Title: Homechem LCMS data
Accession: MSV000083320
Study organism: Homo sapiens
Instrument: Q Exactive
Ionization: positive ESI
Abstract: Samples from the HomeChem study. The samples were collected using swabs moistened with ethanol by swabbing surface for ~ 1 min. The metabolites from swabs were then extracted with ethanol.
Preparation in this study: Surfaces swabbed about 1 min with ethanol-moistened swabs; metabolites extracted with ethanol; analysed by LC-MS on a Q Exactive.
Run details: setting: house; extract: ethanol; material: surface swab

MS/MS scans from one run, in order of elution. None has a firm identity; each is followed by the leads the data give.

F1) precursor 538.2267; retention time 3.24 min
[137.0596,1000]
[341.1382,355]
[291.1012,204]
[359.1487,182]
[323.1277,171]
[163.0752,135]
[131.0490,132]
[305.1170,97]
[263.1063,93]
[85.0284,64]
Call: [M+NH4]+ of C26H32O11; a weak lead is Matairesinoside, COc1cc(CC2COC(=O)C2Cc2ccc(OC3OC(CO)C(O)C(O)C3O)c(OC)c2)ccc1O or something close to it. Class: Lignan glycosides.
Possible structures for C26H32O11 [M+NH4]+ (probability): Matairesinoside, COc1cc(CC2COC(=O)C2Cc2ccc(OC3OC(CO)C(O)C(O)C3O)c(OC)c2)ccc1O 0.52 | Styraxlignolide d, COc1cc(CC2C(=O)OCC2Cc2ccc(OC3OC(CO)C(O)C(O)C3O)c(OC)c2)ccc1O 0.08 | not listed 0.40
Annotated peaks: m/z 85.0284 C4H5O2+ | m/z 131.0490 C9H7O+ | m/z 137.0596 C8H9O2+ | m/z 163.0752 C10H11O2+ | m/z 263.1063 C18H15O2+ | m/z 291.1012 C19H15O3+ | m/z 341.1382 C20H21O5+ (C6H15NO6 lost) | m/z 359.1487 C20H23O6+ (C6H13NO5 lost)

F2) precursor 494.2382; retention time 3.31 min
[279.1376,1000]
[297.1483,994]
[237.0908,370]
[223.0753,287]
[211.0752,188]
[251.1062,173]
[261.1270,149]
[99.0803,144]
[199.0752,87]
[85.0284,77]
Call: Composition C25H36NO9+; not identified further.
Annotated peaks: m/z 85.0284 C4H5O2+ | m/z 99.0803 C6H11O+ | m/z 199.0752 C13H11O2+ | m/z 211.0752 C14H11O2+ | m/z 223.0753 C15H11O2+ | m/z 237.0908 C16H13O2+ | m/z 251.1062 C17H15O2+ | m/z 261.1270 C19H17O+ | m/z 297.1483 C19H21O3+ (C6H15NO6 lost)

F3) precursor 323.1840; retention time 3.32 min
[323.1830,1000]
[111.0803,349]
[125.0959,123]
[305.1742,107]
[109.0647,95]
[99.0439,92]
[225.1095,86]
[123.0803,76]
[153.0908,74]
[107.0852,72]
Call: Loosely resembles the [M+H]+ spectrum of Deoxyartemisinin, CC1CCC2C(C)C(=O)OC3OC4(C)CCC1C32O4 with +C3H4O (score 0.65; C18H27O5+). Formula candidates: C18H27O5+ (score 0.85, explains 91%). If C18H27O5+: main product ions: 305.1742 C18H25O4+, 153.0908 C9H13O2+, 125.0959 C8H13O+, 123.0803 C8H11O+, 111.0803 C7H11O+, 109.0647 C7H9O+, 107.0852 C8H11+, 99.0439 C5H7O2+. Neutral losses: H2O to 305.1742.

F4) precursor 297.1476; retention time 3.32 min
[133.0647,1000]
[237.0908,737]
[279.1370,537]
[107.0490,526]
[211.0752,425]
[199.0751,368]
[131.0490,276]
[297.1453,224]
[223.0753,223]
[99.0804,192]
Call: Ion formula probably C19H21O3+.
Annotated peaks: m/z 99.0804 C6H11O+ (C13H10O2 lost) | m/z 107.0490 C7H7O+ (C12H14O2 lost) | m/z 131.0490 C9H7O+ (C10H14O2 lost) | m/z 133.0647 C9H9O+ (C10H12O2 lost) | m/z 199.0751 C13H11O2+ (C6H10O lost) | m/z 211.0752 C14H11O2+ (C5H10O lost) | m/z 223.0753 C15H11O2+ (C4H10O lost) | m/z 237.0908 C16H13O2+ (C3H8O lost) | m/z 279.1370 C19H19O2+ (H2O lost) | m/z 297.1453 precursor

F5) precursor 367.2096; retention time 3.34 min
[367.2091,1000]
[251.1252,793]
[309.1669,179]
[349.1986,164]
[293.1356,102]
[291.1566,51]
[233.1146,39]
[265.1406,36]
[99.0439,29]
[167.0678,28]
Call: Likely formula C18H32O6 ([M+Na]+, ion C18H32NaO6+).
Annotated peaks: m/z 233.1146 C12H18NaO3+ (C6H14O3 lost) | m/z 251.1252 C12H20NaO4+ (C6H12O2 lost) | m/z 265.1406 C13H22NaO4+ (C5H10O2 lost) | m/z 291.1566 C15H24NaO4+ (C3H8O2 lost) | m/z 293.1356 C14H22NaO5+ (C4H10O lost) | m/z 309.1669 C15H26NaO5+ (C3H6O lost) | m/z 349.1986 C18H30NaO5+ (H2O lost) | m/z 367.2091 precursor

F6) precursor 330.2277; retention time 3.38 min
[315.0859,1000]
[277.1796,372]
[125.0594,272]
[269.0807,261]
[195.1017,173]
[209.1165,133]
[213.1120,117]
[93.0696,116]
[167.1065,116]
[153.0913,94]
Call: Composition C17H32NO5+; not identified further. A better scan would help confirm this.

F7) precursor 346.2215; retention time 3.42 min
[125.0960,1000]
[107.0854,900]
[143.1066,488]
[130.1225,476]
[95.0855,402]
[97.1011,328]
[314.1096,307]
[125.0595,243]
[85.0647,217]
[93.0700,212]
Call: Ion formula probably C17H32NO6+. A better scan would help confirm this.
Annotated peaks: m/z 85.0647 C5H9O+ | m/z 93.0700 C7H9+ | m/z 95.0855 C7H11+ | m/z 97.1011 C7H13+ | m/z 107.0854 C8H11+ | m/z 125.0595 C7H9O2+ | m/z 125.0960 C8H13O+ | m/z 143.1066 C8H15O2+

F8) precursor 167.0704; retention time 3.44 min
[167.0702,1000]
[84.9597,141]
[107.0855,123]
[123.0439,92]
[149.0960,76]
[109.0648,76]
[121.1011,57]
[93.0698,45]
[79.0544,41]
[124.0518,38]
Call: Likely formula C9H10O3 ([M+H]+, ion C9H11O3+).
Annotated peaks: m/z 79.0544 C6H7+ (C3H4O3 lost) | m/z 93.0698 C7H9+ (C2H2O3 lost) | m/z 109.0648 C7H9O+ (C2H2O2 lost) | m/z 123.0439 C7H7O2+ (C2H4O lost) | m/z 124.0518 C7H8O2+• | m/z 167.0702 precursor

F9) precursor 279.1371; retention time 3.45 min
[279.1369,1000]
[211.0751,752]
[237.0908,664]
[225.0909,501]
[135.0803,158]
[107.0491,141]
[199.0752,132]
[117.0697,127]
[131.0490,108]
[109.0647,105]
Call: Likely formula C19H18O2 ([M+H]+, ion C19H19O2+).
Possible structures (probability): Oc1ccc2cc1Oc1ccc(cc1)CCC=CC=CC2 as [M+H]+ 0.26 | Oc1ccc2cc1Oc1ccc(cc1)CCC=CC(O)CC2 as [M+H-H2O]+ 0.04 | not listed 0.70
Annotated peaks: m/z 107.0491 C7H7O+ (C12H12O lost) | m/z 109.0647 C7H9O+ (C12H10O lost) | m/z 117.0697 C9H9+ (C10H10O2 lost) | m/z 131.0490 C9H7O+ (C10H12O lost) | m/z 135.0803 C9H11O+ (C10H8O lost) | m/z 199.0752 C13H11O2+ (C6H8 lost) | m/z 211.0751 C14H11O2+ (C5H8 lost) | m/z 225.0909 C15H13O2+ (C4H6 lost) | m/z 237.0908 C16H13O2+ (C3H6 lost) | m/z 279.1369 precursor

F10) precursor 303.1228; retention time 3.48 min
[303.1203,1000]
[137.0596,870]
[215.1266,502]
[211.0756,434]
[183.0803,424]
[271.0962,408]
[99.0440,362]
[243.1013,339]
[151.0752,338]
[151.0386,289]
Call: Neutral losses: CH4O to 271.0962, C2H4O2 to 243.1013. Small ions: 137.0596 C8H9O2+, 99.0440 C5H7O2+.

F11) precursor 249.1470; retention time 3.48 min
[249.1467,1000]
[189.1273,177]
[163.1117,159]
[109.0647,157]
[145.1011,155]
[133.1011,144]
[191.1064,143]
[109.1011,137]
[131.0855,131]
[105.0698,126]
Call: Likely formula C13H22O3 ([M+Na]+, ion C13H22NaO3+). Another ion of the same compound would help confirm this.
Annotated peaks: m/z 105.0698 C8H9+ (C5H13NaO3 lost) | m/z 109.0647 C7H9O+ (C6H13NaO2 lost) | m/z 109.1011 C8H13+ (C5H9NaO3 lost) | m/z 131.0855 C10H11+ (C3H11NaO3 lost) | m/z 133.1011 C10H13+ (C3H9NaO3 lost) | m/z 145.1011 C11H13+ (C2H9NaO3 lost) | m/z 163.1117 C11H15O+ (C2H7NaO2 lost) | m/z 189.1273 C13H17O+ (H5NaO2 lost) | m/z 249.1467 precursor

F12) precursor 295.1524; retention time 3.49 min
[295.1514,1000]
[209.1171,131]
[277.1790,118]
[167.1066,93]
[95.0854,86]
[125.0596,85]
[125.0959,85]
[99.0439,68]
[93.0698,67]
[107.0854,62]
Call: Ion formula probably C14H24NaO5+. Another ion of the same compound would help confirm this.
Annotated peaks: m/z 93.0698 C7H9+ | m/z 95.0854 C7H11+ | m/z 99.0439 C5H7O2+ (C9H17NaO3 lost) | m/z 107.0854 C8H11+ (C6H13NaO5 lost) | m/z 125.0596 C7H9O2+ (C7H15NaO3 lost) | m/z 125.0959 C8H13O+ (C6H11NaO4 lost) | m/z 167.1066 C10H15O2+ (C4H9NaO3 lost) | m/z 209.1171 C12H17O3+ (C2H7NaO2 lost) | m/z 295.1514 precursor

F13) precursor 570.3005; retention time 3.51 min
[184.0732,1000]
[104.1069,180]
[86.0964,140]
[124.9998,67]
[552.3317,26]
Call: Formula candidates: C23H50NNaO11P+ (score 0.49, explains 88%). Small ions: 104.1069 C5H14NO+, 86.0964 C5H12N+.

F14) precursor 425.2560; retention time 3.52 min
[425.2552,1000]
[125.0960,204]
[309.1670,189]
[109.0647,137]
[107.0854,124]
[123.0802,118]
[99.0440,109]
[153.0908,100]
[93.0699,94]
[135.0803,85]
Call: Small ions: 135.0803 C9H11O+, 125.0960 C8H13O+, 123.0802 C8H11O+, 109.0647 C7H9O+, 107.0854 C8H11+, 99.0440 C5H7O2+, 93.0699 C7H9+.

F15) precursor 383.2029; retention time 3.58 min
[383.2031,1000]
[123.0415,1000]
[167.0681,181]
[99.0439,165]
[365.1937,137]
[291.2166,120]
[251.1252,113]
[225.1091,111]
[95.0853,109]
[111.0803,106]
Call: Ion formula probably C18H32NaO7+.
Annotated peaks: m/z 95.0853 C7H11+ | m/z 99.0439 C5H7O2+ | m/z 111.0803 C7H11O+ | m/z 123.0415 C5H8NaO2+ | m/z 167.0681 C7H12NaO3+ | m/z 225.1091 C10H18NaO4+ (C8H14O3 lost) | m/z 251.1252 C12H20NaO4+ (C6H12O3 lost) | m/z 291.2166 C15H31O5+ (C3HNaO2 lost) | m/z 365.1937 C18H30NaO6+ (H2O lost) | m/z 383.2031 precursor

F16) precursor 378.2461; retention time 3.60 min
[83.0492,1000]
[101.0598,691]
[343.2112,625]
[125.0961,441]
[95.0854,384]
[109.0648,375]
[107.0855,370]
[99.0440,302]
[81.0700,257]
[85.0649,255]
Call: Small ions: 125.0961 C8H13O+, 109.0648 C7H9O+, 107.0855 C8H11+, 101.0598 C5H9O2+, 99.0440 C5H7O2+, 95.0854 C7H11+, 85.0649 C5H9O+, 83.0492 C5H7O+, 81.0700 C6H9+.

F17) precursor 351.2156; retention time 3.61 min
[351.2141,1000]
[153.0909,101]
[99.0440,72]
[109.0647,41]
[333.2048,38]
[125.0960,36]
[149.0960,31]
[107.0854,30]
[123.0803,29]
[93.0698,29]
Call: Formula candidates: C20H31O5+ (score 0.90, explains 92%). If C20H31O5+: peaks explained: 333.2048 C20H29O4+, 153.0909 C9H13O2+, 149.0960 C10H13O+, 125.0960 C8H13O+, 123.0803 C8H11O+, 109.0647 C7H9O+, 107.0854 C8H11+, 99.0440 C5H7O2+, 93.0698 C7H9+. Neutral losses: H2O to 333.2048.

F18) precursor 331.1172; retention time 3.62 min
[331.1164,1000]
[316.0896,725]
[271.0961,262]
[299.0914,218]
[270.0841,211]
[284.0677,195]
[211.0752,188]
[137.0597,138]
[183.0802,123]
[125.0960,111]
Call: Likely formula C18H18O6 ([M+H]+, ion C18H19O6+).
Annotated peaks: m/z 125.0960 C8H13O+ | m/z 137.0597 C8H9O2+ (C10H10O4 lost) | m/z 183.0802 C13H11O+ (C5H8O5 lost) | m/z 211.0752 C14H11O2+ (C4H8O4 lost) | m/z 271.0961 C16H15O4+ (C2H4O2 lost) | m/z 284.0677 C16H12O5+• | m/z 299.0914 C17H15O5+ (CH4O lost) | m/z 331.1164 precursor

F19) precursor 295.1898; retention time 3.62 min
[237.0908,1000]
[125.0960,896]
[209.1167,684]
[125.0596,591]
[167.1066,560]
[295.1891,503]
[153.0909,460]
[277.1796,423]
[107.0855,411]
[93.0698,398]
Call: Composition C17H27O4+; not identified further.
Annotated peaks: m/z 93.0698 C7H9+ | m/z 107.0855 C8H11+ (C9H16O4 lost) | m/z 125.0596 C7H9O2+ (C10H18O2 lost) | m/z 125.0960 C8H13O+ (C9H14O3 lost) | m/z 153.0909 C9H13O2+ (C8H14O2 lost) | m/z 167.1066 C10H15O2+ (C7H12O2 lost) | m/z 209.1167 C12H17O3+ (C5H10O lost) | m/z 277.1796 C17H25O3+ (H2O lost) | m/z 295.1891 precursor

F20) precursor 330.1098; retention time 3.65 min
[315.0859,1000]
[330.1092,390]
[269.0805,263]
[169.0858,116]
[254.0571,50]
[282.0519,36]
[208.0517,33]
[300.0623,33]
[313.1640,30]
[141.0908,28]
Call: Likely metal adduct ion.

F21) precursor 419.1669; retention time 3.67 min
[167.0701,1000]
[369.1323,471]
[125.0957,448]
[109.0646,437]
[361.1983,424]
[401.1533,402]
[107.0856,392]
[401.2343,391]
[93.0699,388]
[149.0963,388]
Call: Ion formula probably C20H28NaO8+. A better scan would help confirm this.
Annotated peaks: m/z 93.0699 C7H9+ | m/z 107.0856 C8H11+ | m/z 109.0646 C7H9O+ | m/z 125.0957 C8H13O+ | m/z 149.0963 C10H13O+ | m/z 167.0701 C9H11O3+

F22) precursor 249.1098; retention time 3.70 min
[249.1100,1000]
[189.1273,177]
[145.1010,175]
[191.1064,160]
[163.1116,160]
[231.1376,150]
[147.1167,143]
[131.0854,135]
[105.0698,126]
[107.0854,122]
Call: Likely formula C12H18O4 ([M+Na]+, ion C12H18NaO4+). Another ion of the same compound would help confirm this.
Annotated peaks: m/z 105.0698 C8H9+ (C4H9NaO4 lost) | m/z 107.0854 C8H11+ (C4H7NaO4 lost) | m/z 131.0854 C10H11+ (C2H7NaO4 lost) | m/z 145.1010 C11H13+ (CH5NaO4 lost) | m/z 147.1167 C11H15+ (CH3NaO4 lost) | m/z 163.1116 C11H15O+ (CH3NaO3 lost) | m/z 191.1064 C12H15O2+ (H3NaO2 lost) | m/z 249.1100 precursor

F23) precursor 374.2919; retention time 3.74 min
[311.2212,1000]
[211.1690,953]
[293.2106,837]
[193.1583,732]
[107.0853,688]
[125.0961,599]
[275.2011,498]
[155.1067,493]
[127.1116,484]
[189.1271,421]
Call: Small ions: 155.1067 C9H15O2+, 127.1116 C8H15O+, 125.0961 C8H13O+, 107.0853 C8H11+.

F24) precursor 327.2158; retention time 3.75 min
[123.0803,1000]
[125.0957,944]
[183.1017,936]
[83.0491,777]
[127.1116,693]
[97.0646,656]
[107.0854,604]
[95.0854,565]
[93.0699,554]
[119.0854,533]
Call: Likely formula C18H30O5 ([M+H]+, ion C18H31O5+).
Annotated peaks: m/z 83.0491 C5H7O+ | m/z 93.0699 C7H9+ | m/z 95.0854 C7H11+ | m/z 97.0646 C6H9O+ | m/z 107.0854 C8H11+ | m/z 119.0854 C9H11+ | m/z 123.0803 C8H11O+ | m/z 125.0957 C8H13O+ | m/z 127.1116 C8H15O+ | m/z 183.1017 C10H15O3+ (C8H16O2 lost)

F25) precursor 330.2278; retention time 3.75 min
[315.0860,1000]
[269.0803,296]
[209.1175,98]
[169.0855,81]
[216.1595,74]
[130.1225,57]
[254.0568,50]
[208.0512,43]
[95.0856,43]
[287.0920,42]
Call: Composition C17H32NO5+; not identified further. A better scan would help confirm this. Some main peaks are unassigned, so the spectrum may be mixed.

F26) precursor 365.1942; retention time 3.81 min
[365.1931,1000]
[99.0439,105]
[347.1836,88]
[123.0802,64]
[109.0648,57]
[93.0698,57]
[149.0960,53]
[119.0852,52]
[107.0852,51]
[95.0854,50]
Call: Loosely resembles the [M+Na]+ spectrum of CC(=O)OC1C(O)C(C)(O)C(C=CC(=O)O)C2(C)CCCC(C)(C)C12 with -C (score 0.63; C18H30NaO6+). Formula candidates: C18H30NaO6+ (score 0.30, explains 100%). Neutral losses: H2O to 347.1836. Small ions: 149.0960 C10H13O+, 123.0802 C8H11O+, 119.0852 C9H11+, 109.0648 C7H9O+, 107.0852 C8H11+, 99.0439 C5H7O2+, 95.0854 C7H11+, 93.0698 C7H9+.

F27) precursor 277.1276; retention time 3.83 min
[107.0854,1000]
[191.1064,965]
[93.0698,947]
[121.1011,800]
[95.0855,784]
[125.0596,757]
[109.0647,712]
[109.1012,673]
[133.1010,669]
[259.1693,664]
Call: Likely Triethyl citrate, CCOC(=O)CC(O)(CC(=O)OCC)C(=O)OCC (C12H20O7, [M+H]+). A better scan would help confirm this.
Possible structures for C12H20O7 [M+H]+ (probability): Triethyl citrate, CCOC(=O)CC(O)(CC(=O)OCC)C(=O)OCC 0.73 | diethyl 3-hydroxy-3-(2-methoxyacetyl)pentanedioate, CCOC(=O)CC(O)(CC(=O)OCC)C(=O)COC 0.03 | not listed 0.24
Annotated peaks: m/z 93.0698 C7H9+ (C5H12O7 lost) | m/z 95.0855 C7H11+ (C5H10O7 lost) | m/z 107.0854 C8H11+ (C4H10O7 lost) | m/z 109.0647 C7H9O+ (C5H12O6 lost) | m/z 109.1012 C8H13+ (C4H8O7 lost) | m/z 121.1011 C9H13+ (C3H8O7 lost) | m/z 125.0596 C7H9O2+ (C5H12O5 lost) | m/z 133.1010 C10H13+ (C2H8O7 lost)

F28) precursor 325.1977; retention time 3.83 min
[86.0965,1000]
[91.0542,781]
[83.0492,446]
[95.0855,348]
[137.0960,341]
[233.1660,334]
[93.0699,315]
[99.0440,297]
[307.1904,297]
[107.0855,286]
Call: Small ions: 107.0855 C8H11+, 99.0440 C5H7O2+, 95.0855 C7H11+, 93.0699 C7H9+, 91.0542 C7H7+, 86.0965 C5H12N+, 83.0492 C5H7O+.

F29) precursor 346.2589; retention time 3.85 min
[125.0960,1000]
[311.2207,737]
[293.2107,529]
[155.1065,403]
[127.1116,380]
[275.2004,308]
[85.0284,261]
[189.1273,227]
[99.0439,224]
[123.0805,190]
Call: Likely formula C18H32O5 ([M+NH4]+, ion C18H36NO5+).
Annotated peaks: m/z 85.0284 C4H5O2+ | m/z 99.0439 C5H7O2+ | m/z 123.0805 C8H11O+ | m/z 125.0960 C8H13O+ | m/z 127.1116 C8H15O+ | m/z 155.1065 C9H15O2+ (C9H21NO3 lost) | m/z 189.1273 C13H17O+ (C5H19NO4 lost) | m/z 275.2004 C18H27O2+ (H9NO3 lost) | m/z 293.2107 C18H29O3+ (2 H2O + NH3 lost) | m/z 311.2207 C18H31O4+ (H2O + NH3 lost)

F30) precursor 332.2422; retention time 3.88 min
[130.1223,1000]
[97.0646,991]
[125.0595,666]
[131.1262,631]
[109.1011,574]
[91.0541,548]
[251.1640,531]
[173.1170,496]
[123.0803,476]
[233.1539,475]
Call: Ion formula probably C17H34NO5+. A better scan would help confirm this.
Annotated peaks: m/z 91.0541 C7H7+ | m/z 97.0646 C6H9O+ | m/z 109.1011 C8H13+ | m/z 123.0803 C8H11O+ | m/z 125.0595 C7H9O2+ | m/z 130.1223 C7H16NO+ | m/z 173.1170 C9H17O3+ (C8H17NO2 lost) | m/z 233.1539 C15H21O2+ (C2H13NO3 lost) | m/z 251.1640 C15H23O3+ (C2H11NO2 lost)

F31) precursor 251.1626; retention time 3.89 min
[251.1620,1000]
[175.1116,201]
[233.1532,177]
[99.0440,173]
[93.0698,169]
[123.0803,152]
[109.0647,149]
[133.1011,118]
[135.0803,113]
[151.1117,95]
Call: Neutral losses: H2O to 233.1532. Small ions: 151.1117 C10H15O+, 135.0803 C9H11O+, 133.1011 C10H13+, 123.0803 C8H11O+, 109.0647 C7H9O+, 99.0440 C5H7O2+, 93.0698 C7H9+.

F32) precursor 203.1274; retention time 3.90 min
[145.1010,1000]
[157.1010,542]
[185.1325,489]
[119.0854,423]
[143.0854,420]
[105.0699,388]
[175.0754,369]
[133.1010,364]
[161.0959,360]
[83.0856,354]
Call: Ion formula probably C10H19O4+. A better scan would help confirm this.

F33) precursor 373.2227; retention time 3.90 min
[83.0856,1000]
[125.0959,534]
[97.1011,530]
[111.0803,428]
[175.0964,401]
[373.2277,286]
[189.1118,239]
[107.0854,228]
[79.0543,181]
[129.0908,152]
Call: Ion formula probably C19H33O7+. A better scan would help confirm this.
Annotated peaks: m/z 79.0543 C6H7+ | m/z 83.0856 C6H11+ | m/z 97.1011 C7H13+ | m/z 107.0854 C8H11+ | m/z 111.0803 C7H11O+ | m/z 125.0959 C8H13O+ | m/z 129.0908 C7H13O2+ | m/z 175.0964 C8H15O4+ (C11H18O3 lost) | m/z 189.1118 C9H17O4+ (C10H16O3 lost)

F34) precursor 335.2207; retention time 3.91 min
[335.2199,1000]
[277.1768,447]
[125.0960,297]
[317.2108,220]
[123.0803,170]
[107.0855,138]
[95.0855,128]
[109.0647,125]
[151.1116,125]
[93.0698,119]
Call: Ion formula probably C20H31O4+. A better scan would help confirm this.
Annotated peaks: m/z 93.0698 C7H9+ | m/z 95.0855 C7H11+ | m/z 107.0855 C8H11+ | m/z 109.0647 C7H9O+ | m/z 123.0803 C8H11O+ | m/z 125.0960 C8H13O+ | m/z 151.1116 C10H15O+ (C10H16O3 lost) | m/z 317.2108 C20H29O3+ (H2O lost) | m/z 335.2199 precursor
